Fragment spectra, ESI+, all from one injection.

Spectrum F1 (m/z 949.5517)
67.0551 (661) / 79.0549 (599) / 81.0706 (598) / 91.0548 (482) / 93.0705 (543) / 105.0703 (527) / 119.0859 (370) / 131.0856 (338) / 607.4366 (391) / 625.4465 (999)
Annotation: Mass differences fit C12H20O10 to 625.4465. By mass alone: 131.0856 C10H11+, 119.0859 C9H11+, 105.0703 C8H9+, 93.0705 C7H9+, 91.0548 C7H7+. Energy setting: 27.5.

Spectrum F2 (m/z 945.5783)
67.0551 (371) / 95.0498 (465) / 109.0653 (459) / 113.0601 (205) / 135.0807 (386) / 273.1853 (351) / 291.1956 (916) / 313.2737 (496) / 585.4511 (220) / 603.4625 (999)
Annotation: Ion formula probably C49H85O17+. Confidence 0.58. Energy setting: 27.5.
Candidates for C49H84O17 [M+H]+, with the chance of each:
CC(CCC(OC(O)C(OC(O)C(O)=C(O)C(O)CCO)=C(O)C(O)CCOC(O)C(O)=C(O)C(O)CCO)C(C)(C)O)C1CCC2(C)C3CC=C4C(CCC(C)C4(C)C)C3(C)CCC12C (0.09)
COC1CCC(OC2C(C)C(O)(C(C)C(=O)O)OC(CC3CC(OC)C(C)C4(O3)OC(C)(C3CCC(C5CCC(C6OC(C)(O)C(C)C(OC)C6C)O5)O3)C(OC)C4C)C2(C)OC)OC1C (0.04)
COC1CCC(OC2(C)C(CC3CC(OC)C(C)C4(O3)OC(C)(C3CCC(C5CCC(C6OC(C)(O)C(C)C(OC)C6C)O5)O3)C(OC)C4C)OC(O)(C(C)C(=O)O)C(C)C2OC)OC1C (0.04)
none of these (0.83)
Fragment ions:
m/z 603.4625 C37H63O6+
m/z 585.4511 C37H61O5+
m/z 313.2737 C19H37O3+
m/z 291.1956 C18H27O3+
m/z 273.1853 C18H25O2+
m/z 135.0807 C9H11O+
m/z 113.0601 C6H9O2+
m/z 109.0653 C7H9O+
m/z 95.0498 C6H7O+
m/z 67.0551 C5H7+

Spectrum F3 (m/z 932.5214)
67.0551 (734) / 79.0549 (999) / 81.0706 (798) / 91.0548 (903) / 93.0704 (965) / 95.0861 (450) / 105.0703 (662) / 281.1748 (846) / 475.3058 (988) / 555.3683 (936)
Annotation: Likely formula C46H74O18 ([M+NH4]+, ion C46H78NO18+). Confidence 0.76. Energy setting: 27.5.
Fragment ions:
m/z 555.3683 C34H51O6+
m/z 475.3058 C28H43O6+
m/z 281.1748 C16H25O4+
m/z 105.0703 C8H9+
m/z 95.0861 C7H11+
m/z 93.0704 C7H9+
m/z 91.0548 C7H7+
m/z 81.0706 C6H9+
m/z 79.0549 C6H7+
m/z 67.0551 C5H7+

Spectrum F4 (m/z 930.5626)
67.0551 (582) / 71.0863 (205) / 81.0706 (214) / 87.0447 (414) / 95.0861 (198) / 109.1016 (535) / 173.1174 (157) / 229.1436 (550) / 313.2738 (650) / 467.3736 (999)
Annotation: Likely formula C44H80O19 ([M+NH4]+, ion C44H84NO19+). Confidence 0.82. Energy setting: 27.5.
Fragment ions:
m/z 467.3736 C28H51O5+
m/z 313.2738 C19H37O3+
m/z 229.1436 C12H21O4+
m/z 173.1174 C9H17O3+
m/z 109.1016 C8H13+
m/z 95.0861 C7H11+
m/z 87.0447 C4H7O2+
m/z 81.0706 C6H9+
m/z 71.0863 C5H11+
m/z 67.0551 C5H7+

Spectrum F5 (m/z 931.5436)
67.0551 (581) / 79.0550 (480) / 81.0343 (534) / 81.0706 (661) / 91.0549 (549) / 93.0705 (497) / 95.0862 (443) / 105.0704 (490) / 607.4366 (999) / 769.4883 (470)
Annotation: Mass differences fit C12H20O10 to 607.4366. By mass alone: 105.0704 C8H9+, 95.0862 C7H11+, 93.0705 C7H9+, 91.0549 C7H7+. Energy setting: 27.5.

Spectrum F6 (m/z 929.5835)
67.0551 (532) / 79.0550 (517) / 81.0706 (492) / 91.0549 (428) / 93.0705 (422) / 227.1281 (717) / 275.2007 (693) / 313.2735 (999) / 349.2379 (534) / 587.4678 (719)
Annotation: By mass alone: 93.0705 C7H9+, 91.0549 C7H7+. Energy setting: 27.5.

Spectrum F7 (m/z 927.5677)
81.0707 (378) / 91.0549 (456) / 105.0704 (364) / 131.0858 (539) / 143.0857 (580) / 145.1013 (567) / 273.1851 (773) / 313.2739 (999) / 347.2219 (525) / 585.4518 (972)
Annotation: By mass alone: 145.1013 C11H13+, 143.0857 C11H11+, 131.0858 C10H11+, 105.0704 C8H9+, 91.0549 C7H7+. Energy setting: 27.5.

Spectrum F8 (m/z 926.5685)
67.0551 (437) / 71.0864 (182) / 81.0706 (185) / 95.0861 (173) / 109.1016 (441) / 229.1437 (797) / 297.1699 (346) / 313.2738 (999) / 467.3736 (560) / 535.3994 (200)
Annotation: By mass alone: 109.1016 C8H13+, 95.0861 C7H11+. Energy setting: 27.5.

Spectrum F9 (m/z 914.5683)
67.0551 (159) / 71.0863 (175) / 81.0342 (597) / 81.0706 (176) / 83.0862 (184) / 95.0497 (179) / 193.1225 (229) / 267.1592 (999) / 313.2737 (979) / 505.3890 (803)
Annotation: By mass alone: 95.0497 C6H7O+, 83.0862 C6H11+. Energy setting: 27.5.

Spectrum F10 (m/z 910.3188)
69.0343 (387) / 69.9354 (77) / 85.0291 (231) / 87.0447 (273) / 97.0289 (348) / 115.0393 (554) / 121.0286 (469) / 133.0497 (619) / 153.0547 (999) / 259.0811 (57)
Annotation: Likely formula C38H52O24 ([M+NH4]+, ion C38H56NO24+). Confidence 0.80. Energy setting: 27.5.
Fragment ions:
m/z 259.0811 C11H15O7+
m/z 153.0547 C8H9O3+
m/z 133.0497 C5H9O4+
m/z 121.0286 C7H5O2+
m/z 115.0393 C5H7O3+
m/z 97.0289 C5H5O2+
m/z 87.0447 C4H7O2+
m/z 85.0291 C4H5O2+
m/z 69.0343 C4H5O+

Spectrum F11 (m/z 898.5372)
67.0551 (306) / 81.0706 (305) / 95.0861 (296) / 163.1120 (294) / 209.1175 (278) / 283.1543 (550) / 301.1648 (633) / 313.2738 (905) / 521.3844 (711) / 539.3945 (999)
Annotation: Ion formula probably C43H80NO18+. Energy setting: 27.5.
Fragment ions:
m/z 539.3945 C31H55O7+
m/z 521.3844 C31H53O6+
m/z 313.2738 C19H37O3+
m/z 301.1648 C15H25O6+
m/z 283.1543 C15H23O5+
m/z 209.1175 C12H17O3+
m/z 163.1120 C11H15O+
m/z 95.0861 C7H11+
m/z 81.0706 C6H9+
m/z 67.0551 C5H7+

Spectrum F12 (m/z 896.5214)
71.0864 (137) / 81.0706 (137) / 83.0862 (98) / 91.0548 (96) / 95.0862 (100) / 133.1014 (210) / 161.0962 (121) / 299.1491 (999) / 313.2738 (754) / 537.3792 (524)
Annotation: Likely formula C43H74O18 ([M+NH4]+, ion C43H78NO18+). Confidence 0.90. Energy setting: 27.5.
Fragment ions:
m/z 537.3792 C31H53O7+
m/z 313.2738 C19H37O3+
m/z 299.1491 C15H23O6+
m/z 161.0962 C11H13O+
m/z 133.1014 C10H13+
m/z 95.0862 C7H11+
m/z 91.0548 C7H7+
m/z 83.0862 C6H11+
m/z 81.0706 C6H9+
m/z 71.0864 C5H11+

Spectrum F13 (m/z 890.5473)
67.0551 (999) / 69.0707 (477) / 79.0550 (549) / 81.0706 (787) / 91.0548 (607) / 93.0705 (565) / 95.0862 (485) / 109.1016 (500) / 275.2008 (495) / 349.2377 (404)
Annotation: Ion formula probably C45H80NO16+. Confidence 0.56. Energy setting: 27.5.
Fragment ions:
m/z 349.2377 C21H33O4+
m/z 275.2008 C18H27O2+
m/z 109.1016 C8H13+
m/z 95.0862 C7H11+
m/z 93.0705 C7H9+
m/z 91.0548 C7H7+
m/z 81.0706 C6H9+
m/z 79.0550 C6H7+
m/z 69.0707 C5H9+
m/z 67.0551 C5H7+

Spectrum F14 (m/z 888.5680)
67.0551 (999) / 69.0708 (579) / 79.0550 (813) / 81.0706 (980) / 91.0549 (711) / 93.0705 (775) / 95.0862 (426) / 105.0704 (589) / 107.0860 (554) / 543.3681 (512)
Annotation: By mass alone: 107.0860 C8H11+, 105.0704 C8H9+, 95.0862 C7H11+, 93.0705 C7H9+, 91.0549 C7H7+. Energy setting: 27.5.

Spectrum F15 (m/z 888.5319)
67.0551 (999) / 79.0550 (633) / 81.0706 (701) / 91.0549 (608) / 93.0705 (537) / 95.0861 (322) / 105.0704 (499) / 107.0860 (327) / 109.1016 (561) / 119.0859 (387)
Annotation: By mass alone: 119.0859 C9H11+, 109.1016 C8H13+, 107.0860 C8H11+, 105.0704 C8H9+, 95.0861 C7H11+, 93.0705 C7H9+, 91.0549 C7H7+. Energy setting: 27.5.

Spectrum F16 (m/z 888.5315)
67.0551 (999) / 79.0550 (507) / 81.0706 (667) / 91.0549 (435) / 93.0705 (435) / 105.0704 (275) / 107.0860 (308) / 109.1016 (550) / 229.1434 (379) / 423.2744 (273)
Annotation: By mass alone: 109.1016 C8H13+, 107.0860 C8H11+, 105.0704 C8H9+, 93.0705 C7H9+, 91.0549 C7H7+. Energy setting: 27.5.

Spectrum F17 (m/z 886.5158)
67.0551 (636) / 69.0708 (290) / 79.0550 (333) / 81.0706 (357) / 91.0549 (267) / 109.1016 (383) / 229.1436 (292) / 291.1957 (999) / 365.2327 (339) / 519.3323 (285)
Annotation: Likely formula C45H72O16 ([M+NH4]+, ion C45H76NO16+). Confidence 0.81. Energy setting: 27.5.
Fragment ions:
m/z 519.3323 C30H47O7+
m/z 365.2327 C21H33O5+
m/z 291.1957 C18H27O3+
m/z 229.1436 C12H21O4+
m/z 109.1016 C8H13+
m/z 91.0549 C7H7+
m/z 81.0706 C6H9+
m/z 79.0550 C6H7+
m/z 69.0708 C5H9+
m/z 67.0551 C5H7+

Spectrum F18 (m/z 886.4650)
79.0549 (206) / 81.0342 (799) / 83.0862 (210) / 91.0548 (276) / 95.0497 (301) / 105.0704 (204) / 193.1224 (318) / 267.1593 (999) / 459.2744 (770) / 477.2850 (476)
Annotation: By mass alone: 105.0704 C8H9+, 95.0497 C6H7O+, 91.0548 C7H7+, 83.0862 C6H11+. Energy setting: 27.5.

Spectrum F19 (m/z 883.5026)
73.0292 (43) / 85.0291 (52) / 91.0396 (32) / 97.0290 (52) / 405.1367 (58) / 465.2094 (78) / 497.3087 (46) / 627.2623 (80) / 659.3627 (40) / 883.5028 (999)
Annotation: Likely formula C44H76O16 ([M+Na]+, ion C44H76NaO16+). Confidence 0.81. Energy setting: 27.5.
Fragment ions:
m/z 883.5028 precursor
m/z 627.2623 C28H44NaO14+
m/z 497.3087 C25H46NaO8+
m/z 465.2094 C22H34NaO9+
m/z 405.1367 C15H26NaO11+
m/z 97.0290 C5H5O2+
m/z 91.0396 C3H7O3+
m/z 85.0291 C4H5O2+
m/z 73.0292 C3H5O2+

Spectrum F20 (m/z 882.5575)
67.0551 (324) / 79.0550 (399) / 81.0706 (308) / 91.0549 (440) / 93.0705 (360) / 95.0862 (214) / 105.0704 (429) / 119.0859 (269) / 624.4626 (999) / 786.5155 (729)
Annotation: Ion formula probably C47H80NO14+. Confidence 0.83. Energy setting: 27.5.
Fragment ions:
m/z 786.5155 C45H72NO10+ (loss of C2H8O4)
m/z 624.4626 C39H62NO5+
m/z 119.0859 C9H11+
m/z 105.0704 C8H9+
m/z 95.0862 C7H11+
m/z 93.0705 C7H9+
m/z 91.0549 C7H7+
m/z 81.0706 C6H9+
m/z 79.0550 C6H7+
m/z 67.0551 C5H7+

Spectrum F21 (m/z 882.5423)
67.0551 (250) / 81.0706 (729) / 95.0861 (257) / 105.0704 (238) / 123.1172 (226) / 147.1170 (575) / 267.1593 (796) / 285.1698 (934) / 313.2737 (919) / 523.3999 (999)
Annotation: Likely formula C43H76O17 ([M+NH4]+, ion C43H80NO17+). Confidence 0.81. Energy setting: 27.5.
Fragment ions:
m/z 523.3999 C31H55O6+
m/z 313.2737 C19H37O3+
m/z 285.1698 C15H25O5+
m/z 267.1593 C15H23O4+
m/z 147.1170 C11H15+
m/z 123.1172 C9H15+
m/z 105.0704 C8H9+
m/z 95.0861 C7H11+
m/z 81.0706 C6H9+
m/z 67.0551 C5H7+

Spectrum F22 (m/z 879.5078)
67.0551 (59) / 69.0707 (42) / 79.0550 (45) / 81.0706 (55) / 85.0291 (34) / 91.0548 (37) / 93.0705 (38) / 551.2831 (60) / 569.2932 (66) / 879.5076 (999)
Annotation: By mass alone: 93.0705 C7H9+, 91.0548 C7H7+. Energy setting: 27.5.

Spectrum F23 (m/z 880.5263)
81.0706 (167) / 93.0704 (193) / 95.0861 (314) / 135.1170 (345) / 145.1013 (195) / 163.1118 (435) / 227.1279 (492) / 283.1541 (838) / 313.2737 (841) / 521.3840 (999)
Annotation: Likely formula C43H74O17 ([M+NH4]+, ion C43H78NO17+). Confidence 0.76. Energy setting: 27.5.
Fragment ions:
m/z 521.3840 C31H53O6+
m/z 313.2737 C19H37O3+
m/z 283.1541 C15H23O5+
m/z 227.1279 C12H19O4+
m/z 163.1118 C11H15O+
m/z 145.1013 C11H13+
m/z 135.1170 C10H15+
m/z 95.0861 C7H11+
m/z 93.0704 C7H9+
m/z 81.0706 C6H9+

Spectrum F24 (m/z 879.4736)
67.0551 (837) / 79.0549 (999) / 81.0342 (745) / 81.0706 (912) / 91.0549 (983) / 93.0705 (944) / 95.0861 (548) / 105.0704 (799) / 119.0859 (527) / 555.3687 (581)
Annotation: Mass differences fit C12H20O10 to 555.3687. By mass alone: 119.0859 C9H11+, 105.0704 C8H9+, 95.0861 C7H11+, 93.0705 C7H9+, 91.0549 C7H7+. Energy setting: 27.5.

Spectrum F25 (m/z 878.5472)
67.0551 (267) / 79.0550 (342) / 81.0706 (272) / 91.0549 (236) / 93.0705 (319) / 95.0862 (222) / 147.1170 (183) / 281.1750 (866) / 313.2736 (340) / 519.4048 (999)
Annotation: Likely formula C44H76O16 ([M+NH4]+, ion C44H80NO16+). Confidence 0.77. Energy setting: 27.5.
Fragment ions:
m/z 519.4048 C32H55O5+
m/z 313.2736 C19H37O3+
m/z 281.1750 C16H25O4+
m/z 147.1170 C11H15+
m/z 95.0862 C7H11+
m/z 93.0705 C7H9+
m/z 91.0549 C7H7+
m/z 81.0706 C6H9+
m/z 79.0550 C6H7+
m/z 67.0551 C5H7+

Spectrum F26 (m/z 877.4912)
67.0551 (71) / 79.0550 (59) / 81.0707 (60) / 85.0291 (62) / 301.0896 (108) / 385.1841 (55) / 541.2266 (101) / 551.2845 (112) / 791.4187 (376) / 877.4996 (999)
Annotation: By mass alone: 85.0291 C4H5O2+. Energy setting: 27.5.

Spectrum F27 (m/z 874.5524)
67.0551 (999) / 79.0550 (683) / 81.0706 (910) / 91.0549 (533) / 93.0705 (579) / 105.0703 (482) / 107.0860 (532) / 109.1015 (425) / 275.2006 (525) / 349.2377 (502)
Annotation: By mass alone: 109.1015 C8H13+, 107.0860 C8H11+, 105.0703 C8H9+, 93.0705 C7H9+, 91.0549 C7H7+. Energy setting: 27.5.

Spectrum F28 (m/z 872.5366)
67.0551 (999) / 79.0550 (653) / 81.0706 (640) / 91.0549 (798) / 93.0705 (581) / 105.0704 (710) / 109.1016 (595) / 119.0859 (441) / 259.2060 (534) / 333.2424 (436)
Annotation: By mass alone: 119.0859 C9H11+, 109.1016 C8H13+, 105.0704 C8H9+, 93.0705 C7H9+, 91.0549 C7H7+. Energy setting: 27.5.

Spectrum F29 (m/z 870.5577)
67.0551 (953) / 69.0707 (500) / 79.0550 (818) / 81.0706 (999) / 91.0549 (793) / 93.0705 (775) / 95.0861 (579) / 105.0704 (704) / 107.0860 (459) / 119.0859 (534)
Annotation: By mass alone: 119.0859 C9H11+, 107.0860 C8H11+, 105.0704 C8H9+, 95.0861 C7H11+, 93.0705 C7H9+, 91.0549 C7H7+. Energy setting: 27.5.

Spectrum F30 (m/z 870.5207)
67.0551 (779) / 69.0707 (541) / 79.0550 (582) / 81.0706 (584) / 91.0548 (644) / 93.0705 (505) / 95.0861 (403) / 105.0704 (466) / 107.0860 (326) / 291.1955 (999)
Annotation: By mass alone: 107.0860 C8H11+, 105.0704 C8H9+, 95.0861 C7H11+, 93.0705 C7H9+, 91.0548 C7H7+. Energy setting: 27.5.

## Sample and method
Species named by the depositors: Saraca dives
Instrument: Q Exactive
Title: Reference metabolome of Saraca dives, several tissues, redundant spectra removed
